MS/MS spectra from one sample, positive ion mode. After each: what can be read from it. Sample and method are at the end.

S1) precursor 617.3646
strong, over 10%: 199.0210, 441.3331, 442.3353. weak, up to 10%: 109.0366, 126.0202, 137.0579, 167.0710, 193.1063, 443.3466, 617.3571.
Likely formula C33H54O9 ([M+Na]+, ion C33H54NaO9+). Confidence 0.78. Elutes at 428 s.
Fragment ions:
  137.0579 = C6H10NaO2+
  167.0710 = C9H11O3+
  193.1063 = C8H17O5+
  199.0210 = C6H8NaO6+
  441.3331 = C27H46NaO3+
  443.3466 = C27H48NaO3+

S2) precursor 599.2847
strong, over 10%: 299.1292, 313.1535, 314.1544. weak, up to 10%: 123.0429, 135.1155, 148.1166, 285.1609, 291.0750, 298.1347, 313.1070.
Likely formula C34H38N4O6 ([M+H]+, ion C34H39N4O6+). A better scan would help confirm this. Confidence 0.90. Elutes at 430 s.
Structure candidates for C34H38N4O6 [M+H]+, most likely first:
  C=CC1=C(C)C(=O)NC1=Cc1[nH]c(C(C)c2[nH]c(C=C3NC(=O)C(C)=C3C=C)c(C)c2CCC(=O)O)c(CCC(=O)O)c1C: 0.07
  C=CC1=C(C)C(=Cc2[nH]c(Cc3[nH]c(C=C4NC(=O)C(C)=C4C=C)c(C)c3CCC(=O)O)c(CCC(=O)OC)c2C)NC1=O: 0.05
  C=CC1=C(C)C(=Cc2[nH]c(Cc3[nH]c(C=C4NC(=O)C(C)=C4C=C)c(C)c3CCC(=O)OC)c(CCC(=O)O)c2C)NC1=O: 0.04
  C=CC1=C(C)C(=O)NC1=Cc1[nH]c(Cc2[nH]c(C=C3NC(=O)C(C)=C3C=C)c(C)c2CCC(=O)OC)c(CCC(=O)O)c1C: 0.04
  not listed: 0.80
Fragment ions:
  291.0750 = C17H11N2O3+
  299.1292 = C19H15N4+
  313.1535 = C18H21N2O3+

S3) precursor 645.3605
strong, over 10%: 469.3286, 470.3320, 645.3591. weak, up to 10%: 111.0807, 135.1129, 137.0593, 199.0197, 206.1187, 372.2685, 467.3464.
Likely formula C34H54O10 ([M+Na]+, ion C34H54NaO10+). A better scan would help confirm this. Confidence 0.83. Elutes at 432 s.
Fragment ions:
  111.0807 = C7H11O+
  137.0593 = C8H9O2+
  469.3286 = C28H46NaO4+
  645.3591 = C34H54NaO10+ precursor

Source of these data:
Species: Mus musculus
MS platform: maXis
Preparation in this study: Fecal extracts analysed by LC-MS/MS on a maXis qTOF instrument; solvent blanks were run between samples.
Sample metadata: method: maXis qTOF, LC-MS/MS; material: feces; treatment: antibiotics (ampicillin, vancomycin, neomycin, metronidazole) and bile acid gavage; time: week 1
Title: Antibiotic Mice Gavage Fecal Longitudinal Study
